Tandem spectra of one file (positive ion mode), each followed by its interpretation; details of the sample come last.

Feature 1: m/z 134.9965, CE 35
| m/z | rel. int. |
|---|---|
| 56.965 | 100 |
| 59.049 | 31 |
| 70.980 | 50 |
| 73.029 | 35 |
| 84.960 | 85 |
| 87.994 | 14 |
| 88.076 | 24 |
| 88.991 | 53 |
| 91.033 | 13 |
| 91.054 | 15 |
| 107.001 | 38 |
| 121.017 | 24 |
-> Likely metal adduct ion. Confidence 0.85. RT 11.7 min.

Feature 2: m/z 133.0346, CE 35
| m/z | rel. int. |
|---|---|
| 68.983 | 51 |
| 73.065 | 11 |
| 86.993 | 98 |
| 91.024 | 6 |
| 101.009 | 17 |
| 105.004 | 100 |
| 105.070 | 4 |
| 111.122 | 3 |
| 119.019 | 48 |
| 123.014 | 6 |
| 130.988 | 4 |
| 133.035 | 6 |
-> Reads as magnesium adduct ion (MgC3H9O4+). Confidence 0.97. RT 11.7 min.

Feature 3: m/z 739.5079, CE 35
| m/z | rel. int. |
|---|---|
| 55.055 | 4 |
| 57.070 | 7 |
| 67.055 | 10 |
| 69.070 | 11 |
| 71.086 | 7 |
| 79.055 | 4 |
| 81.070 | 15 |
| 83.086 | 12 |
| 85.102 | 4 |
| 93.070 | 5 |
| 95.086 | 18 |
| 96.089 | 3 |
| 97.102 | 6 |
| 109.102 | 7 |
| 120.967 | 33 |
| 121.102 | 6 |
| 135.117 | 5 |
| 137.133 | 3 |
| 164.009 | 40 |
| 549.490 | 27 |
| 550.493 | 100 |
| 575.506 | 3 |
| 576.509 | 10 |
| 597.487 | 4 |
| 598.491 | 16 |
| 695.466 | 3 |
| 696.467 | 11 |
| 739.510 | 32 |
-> Ion formula C39H74NNaO8P+; adduct and structure open. The selected precursor is its M+1 isotope peak. The spectrum may be mixed. RT 11.7 min.

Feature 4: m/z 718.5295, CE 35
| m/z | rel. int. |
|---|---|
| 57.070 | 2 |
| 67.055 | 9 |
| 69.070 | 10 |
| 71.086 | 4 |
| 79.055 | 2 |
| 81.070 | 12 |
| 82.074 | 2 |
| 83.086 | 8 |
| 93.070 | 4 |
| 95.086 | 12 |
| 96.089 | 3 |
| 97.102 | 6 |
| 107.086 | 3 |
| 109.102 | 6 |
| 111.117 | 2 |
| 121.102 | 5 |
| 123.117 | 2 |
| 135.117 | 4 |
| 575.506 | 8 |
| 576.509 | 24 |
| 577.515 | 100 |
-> Fragments with one fitting formula: 121.102 C9H13+, 109.102 C8H13+, 97.102 C7H13+, 95.086 C7H11+, 83.086 C6H11+, 81.070 C6H9+, 69.070 C5H9+, 67.055 C5H7+. RT 11.8 min.

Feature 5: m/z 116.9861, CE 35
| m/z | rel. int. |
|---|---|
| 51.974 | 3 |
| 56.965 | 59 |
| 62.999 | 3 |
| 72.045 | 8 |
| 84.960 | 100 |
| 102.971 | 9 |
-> Likely inorganic or metal-containing ion. Confidence 0.80. RT 11.8 min.

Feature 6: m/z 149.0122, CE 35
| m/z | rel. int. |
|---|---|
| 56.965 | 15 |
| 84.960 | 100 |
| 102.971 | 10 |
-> Reads as calcium adduct ion (CaC3H9O4+). Confidence 0.96. RT 11.8 min.

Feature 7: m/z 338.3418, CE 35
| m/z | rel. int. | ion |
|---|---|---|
| 55.055 | 34 | C4H7+ |
| 57.070 | 45 | C4H9+ |
| 67.054 | 21 | C5H7+ |
| 69.070 | 74 | C5H9+ |
| 71.086 | 27 | C5H11+ |
| 72.081 | 9 | C4H10N+ |
| 81.070 | 30 | C6H9+ |
| 83.086 | 52 | C6H11+ |
| 85.101 | 17 | C6H13+ |
| 93.070 | 17 | C7H9+ |
| 95.086 | 38 | C7H11+ |
| 97.065 | 13 | C6H9O+ |
| 97.102 | 47 | C7H13+ |
| 100.076 | 15 | C5H10NO+ |
| 107.086 | 16 | C8H11+ |
| 109.102 | 17 | C8H13+ |
| 111.081 | 16 | C7H11O+ |
| 111.117 | 12 | C8H15+ |
| 114.092 | 9 | C6H12NO+ |
| 121.102 | 18 | C9H13+ |
| 123.117 | 13 | C9H15+ |
| 125.097 | 8 | C8H13O+ |
| 128.108 | 9 | C7H14NO+ |
| 135.117 | 19 | C10H15+ |
| 149.133 | 17 | C11H17+ (loss of C11H27NO) |
| 303.305 | 24 | C22H39+ (loss of H2O + NH3) |
| 321.317 | 40 | C22H41O+ (loss of NH3) |
| 338.343 | 100 | C22H44NO+ (precursor) |
-> Ion C22H44NO+, likely [M+H]+ of C22H43NO; structure open. Likely class: Fatty Acyls. Confidence 0.92. RT 11.8 min.

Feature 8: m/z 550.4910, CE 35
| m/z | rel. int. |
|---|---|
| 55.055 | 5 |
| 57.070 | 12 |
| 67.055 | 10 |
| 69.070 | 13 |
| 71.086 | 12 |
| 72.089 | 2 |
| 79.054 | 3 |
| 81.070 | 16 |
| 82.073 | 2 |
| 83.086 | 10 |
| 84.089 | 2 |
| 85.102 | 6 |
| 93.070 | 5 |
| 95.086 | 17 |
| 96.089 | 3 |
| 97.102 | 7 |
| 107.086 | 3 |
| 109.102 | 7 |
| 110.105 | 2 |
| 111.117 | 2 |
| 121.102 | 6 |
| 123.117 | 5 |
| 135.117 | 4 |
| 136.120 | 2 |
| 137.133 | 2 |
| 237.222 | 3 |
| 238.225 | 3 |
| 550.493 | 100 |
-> Tentative composition C35H65O4+. RT 11.8 min.

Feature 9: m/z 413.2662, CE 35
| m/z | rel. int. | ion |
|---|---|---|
| 55.940 | 2 |  |
| 132.024 | 3 |  |
| 158.890 | 3 |  |
| 159.889 | 2 |  |
| 189.016 | 2 | C8H6NaO4+ |
| 301.143 | 15 | C16H22NaO4+ (loss of C8H16) |
| 301.974 | 3 |  |
| 413.268 | 100 | C24H38NaO4+ (precursor) |
-> [M+Na]+ of C24H38O4; a weak lead is Dioctyl Phthalate, CCCCCCCCOC(=O)c1ccccc1C(=O)OCCCCCCCC or something close to it. Likely class: Benzene and substituted derivatives. Confidence 0.56. RT 11.8 min.
Ranked candidates for C24H38O4 [M+Na]+: Dioctyl Phthalate, CCCCCCCCOC(=O)c1ccccc1C(=O)OCCCCCCCC, p=56% | Diisooctyl phthalate, CC(C)CCCCCOC(=O)c1ccccc1C(=O)OCCCCCC(C)C, p=9% | CCCCCCC(C)OC(=O)c1ccccc1C(=O)OC(C)CCCCCC, p=4% | not listed, p=31%

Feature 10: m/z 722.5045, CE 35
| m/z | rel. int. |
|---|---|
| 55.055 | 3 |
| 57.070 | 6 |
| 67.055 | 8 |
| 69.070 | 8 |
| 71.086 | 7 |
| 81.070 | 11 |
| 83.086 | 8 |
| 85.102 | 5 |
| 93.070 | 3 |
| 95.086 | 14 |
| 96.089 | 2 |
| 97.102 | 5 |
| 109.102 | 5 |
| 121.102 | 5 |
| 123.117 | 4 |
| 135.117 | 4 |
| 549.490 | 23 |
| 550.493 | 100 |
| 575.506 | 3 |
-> Ion formula C38H74O10P+; adduct and structure open. The selected precursor is its M+1 isotope peak. RT 11.8 min.

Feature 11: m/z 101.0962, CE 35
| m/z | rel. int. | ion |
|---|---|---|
| 55.054 | 9 | C4H7+ (loss of C2H6O) |
| 59.050 | 100 | C3H7O+ (loss of C3H6) |
| 69.070 | 10 | C5H9+ (loss of CH4O) |
| 101.096 | 12 | C6H13O+ (precursor) |
-> Ion C6H13O+, likely [M+H]+ of C6H12O; structure open. Likely class: Organooxygen compounds. Confidence 0.86. RT 11.8 min.
Ranked candidates for C6H12O [M+H]+: Methyl isobutyl ketone, CC(=O)CC(C)C, p=30% | 1-methoxypent-1-ene, CCCC=COC, p=21% | 1-methoxy-3-methylbut-1-ene, COC=CC(C)C, p=7% | not listed, p=42%

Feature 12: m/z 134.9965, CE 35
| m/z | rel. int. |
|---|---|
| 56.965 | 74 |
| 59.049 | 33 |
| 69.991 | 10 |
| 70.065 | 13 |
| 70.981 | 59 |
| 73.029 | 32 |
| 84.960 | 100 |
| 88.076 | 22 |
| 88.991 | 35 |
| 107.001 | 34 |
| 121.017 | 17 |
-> Likely metal adduct ion. Confidence 0.85. RT 11.8 min.

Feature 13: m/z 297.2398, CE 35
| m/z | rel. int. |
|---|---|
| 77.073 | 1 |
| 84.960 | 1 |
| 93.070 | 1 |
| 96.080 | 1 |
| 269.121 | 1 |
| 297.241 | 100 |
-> Ion formula C16H34NaO3+; adduct and structure open. Another ion of the same compound would help confirm this. RT 11.8 min.

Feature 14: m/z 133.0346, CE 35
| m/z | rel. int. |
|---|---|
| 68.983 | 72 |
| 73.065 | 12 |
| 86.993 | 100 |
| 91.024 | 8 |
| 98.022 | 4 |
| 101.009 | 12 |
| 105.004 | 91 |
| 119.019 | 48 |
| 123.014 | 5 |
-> Reads as magnesium adduct ion (MgC3H9O4+). Confidence 0.97. RT 11.8 min.

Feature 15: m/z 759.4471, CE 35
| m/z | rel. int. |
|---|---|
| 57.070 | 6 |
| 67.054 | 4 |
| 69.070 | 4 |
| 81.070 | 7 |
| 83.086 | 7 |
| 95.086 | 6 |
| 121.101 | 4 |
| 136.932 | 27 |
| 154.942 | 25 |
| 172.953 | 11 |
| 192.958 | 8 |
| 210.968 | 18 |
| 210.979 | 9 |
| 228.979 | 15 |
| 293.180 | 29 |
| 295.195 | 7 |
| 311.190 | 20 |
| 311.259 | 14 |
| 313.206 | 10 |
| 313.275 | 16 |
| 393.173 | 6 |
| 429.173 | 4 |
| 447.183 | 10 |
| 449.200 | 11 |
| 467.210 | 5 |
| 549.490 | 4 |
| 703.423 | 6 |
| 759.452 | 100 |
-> Fragments with one fitting formula: 121.101 C9H13+, 95.086 C7H11+, 83.086 C6H11+, 81.070 C6H9+, 69.070 C5H9+, 67.054 C5H7+, 57.070 C4H9+. RT 11.8 min.

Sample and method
Organism: Vibrio cholerae
Acquired on: Thermo Fusion Orbitrap
Strain: N16961 background
Material: bacterial cells
Method: rp pos
Run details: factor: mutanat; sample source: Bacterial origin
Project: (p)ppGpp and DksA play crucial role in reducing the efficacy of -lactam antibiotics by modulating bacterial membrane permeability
